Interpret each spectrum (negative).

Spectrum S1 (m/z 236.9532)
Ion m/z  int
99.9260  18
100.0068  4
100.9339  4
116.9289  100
Likely inorganic or metal-containing ion. This scan alone may not settle the call. Confidence 0.78. tR 19.1 min. CE 77.

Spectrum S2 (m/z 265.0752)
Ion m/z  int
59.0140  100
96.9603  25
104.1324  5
Best ion formula, uncertain: C10H17O6S-. Confidence 0.83. tR 19.1 min. CE 77.
Annotated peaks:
96.9603 HO4S- (C10H16O2 lost)
59.0140 C2H3O2-

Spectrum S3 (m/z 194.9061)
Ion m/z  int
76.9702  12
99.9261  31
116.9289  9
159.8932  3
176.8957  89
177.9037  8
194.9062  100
Likely inorganic or metal-containing ion. Confidence 0.80. tR 19.1 min. CE 77.

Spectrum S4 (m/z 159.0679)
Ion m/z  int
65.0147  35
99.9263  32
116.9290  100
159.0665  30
Best ion formula, uncertain: C7H11O4-. Much of the strong signal is not assigned to this ion. The spectrum may be mixed. tR 19.1 min. CE 77.

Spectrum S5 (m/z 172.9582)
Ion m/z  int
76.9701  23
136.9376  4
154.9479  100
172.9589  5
Best ion formula, uncertain: C2H5O5S2-. This scan alone may not settle the call. Confidence 0.84. tR 19.0 min. CE 77.
Annotated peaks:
172.9589 precursor
154.9479 C2H3O4S2- (H2O lost)
76.9701 CHO2S- (CH4O3S lost)

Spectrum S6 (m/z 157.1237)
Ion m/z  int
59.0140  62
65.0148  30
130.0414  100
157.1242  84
Likely formula C9H18O2 ([M-H]-, ion C9H17O2-). The spectrum may be mixed. tR 19.1 min. CE 77.

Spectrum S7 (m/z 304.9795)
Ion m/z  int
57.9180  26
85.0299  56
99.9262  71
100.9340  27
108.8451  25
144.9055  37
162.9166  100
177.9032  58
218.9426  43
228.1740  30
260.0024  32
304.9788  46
Likely inorganic or metal-containing ion. Confidence 0.80. tR 19.1 min. CE 77.

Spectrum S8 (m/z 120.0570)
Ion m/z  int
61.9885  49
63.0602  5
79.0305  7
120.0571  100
Ion formula C6H6N3-; adduct and structure open. This scan alone may not settle the call. tR 19.0 min. CE 77.

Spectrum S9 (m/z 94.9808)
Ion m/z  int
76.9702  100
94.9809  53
Likely formula CH4O3S ([M-H]-, ion CH3O3S-). This scan alone may not settle the call. Confidence 0.78. tR 19.0 min. CE 77.
Ranked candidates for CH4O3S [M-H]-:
Methanesulfonic acid, CS(=O)(=O)O, p=0.29
C=S(=O)(O)O, p=0.04
something else, p=0.67
Annotated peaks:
94.9809 precursor
76.9702 CHO2S- (H2O lost)

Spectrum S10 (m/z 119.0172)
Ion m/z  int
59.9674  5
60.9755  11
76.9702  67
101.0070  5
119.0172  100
Best ion formula, uncertain: C4H7O2S-. Confidence 0.51. tR 19.1 min. CE 77.
Annotated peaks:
119.0172 precursor
101.0070 C4H5OS- (H2O lost)
76.9702 CHO2S- (C3H6 lost)
60.9755 CHOS- (C3H6O lost)

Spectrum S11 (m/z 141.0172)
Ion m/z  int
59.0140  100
Best ion formula, uncertain: C4H4F3O2-. Confidence 0.54. tR 19.0 min. CE 77.
Ranked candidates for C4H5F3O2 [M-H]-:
CCOC(=O)C(F)(F)F, p=0.26
something else, p=0.74
Annotated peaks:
59.0140 C2H3O2- (C2HF3 lost)

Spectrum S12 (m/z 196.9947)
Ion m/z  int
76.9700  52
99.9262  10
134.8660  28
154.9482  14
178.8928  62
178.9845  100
Likely inorganic or metal-containing ion. Confidence 0.80. The spectrum may be mixed. tR 19.1 min. CE 77.

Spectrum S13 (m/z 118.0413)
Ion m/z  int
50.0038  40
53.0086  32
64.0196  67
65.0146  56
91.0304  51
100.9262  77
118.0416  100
Likely formula C6H5N3 ([M-H]-, ion C6H4N3-). Confidence 0.99. tR 19.0 min. CE 77.
Ranked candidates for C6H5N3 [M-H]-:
1H-imidazo[4,5-b]pyridine, c1cnc2nc[nH]c2c1, p=0.28
something else, p=0.72
Annotated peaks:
118.0416 precursor
91.0304 C5H3N2- (HCN lost)
65.0146 C3HN2- (C3H3N lost)
64.0196 C4H2N- (C2H2N2 lost)
50.0038 C3N- (C3H4N2 lost)

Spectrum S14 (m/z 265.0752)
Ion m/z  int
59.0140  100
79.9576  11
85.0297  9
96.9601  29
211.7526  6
Ion formula C10H17O6S-; adduct and structure open. This scan alone may not settle the call. Confidence 0.91. tR 19.0 min. CE 77.
Annotated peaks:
96.9601 HO4S- (C10H16O2 lost)
85.0297 C4H5O2- (C6H12O4S lost)
59.0140 C2H3O2-

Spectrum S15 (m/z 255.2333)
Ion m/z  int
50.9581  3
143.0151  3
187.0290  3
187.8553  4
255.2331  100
Ion formula C16H31O2-; adduct and structure open. tR 19.1 min. CE 77.

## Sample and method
Species: Escherichia coli
Acquired on: Thermo Orbitrap Exploris 240
This injection: dose: 4x MIC; strain: clinical isolate; material: bacterial cell pellet; time: 4 h
Title: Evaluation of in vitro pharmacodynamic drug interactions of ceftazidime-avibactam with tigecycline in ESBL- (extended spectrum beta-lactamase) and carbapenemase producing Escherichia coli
